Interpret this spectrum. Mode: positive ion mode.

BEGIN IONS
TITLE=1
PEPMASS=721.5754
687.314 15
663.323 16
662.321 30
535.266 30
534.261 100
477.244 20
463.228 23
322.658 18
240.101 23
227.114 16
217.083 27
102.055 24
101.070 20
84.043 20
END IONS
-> Low-mass fragments fit 102.055 C4H8NO2+, 101.070 C4H9N2O+. RT = 2.2 min

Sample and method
Sample origin: Homo sapiens
Mass spectrometer: maXis
This injection: method: RPLC positive mode, maXis impact HD; material: breast milk
Dataset: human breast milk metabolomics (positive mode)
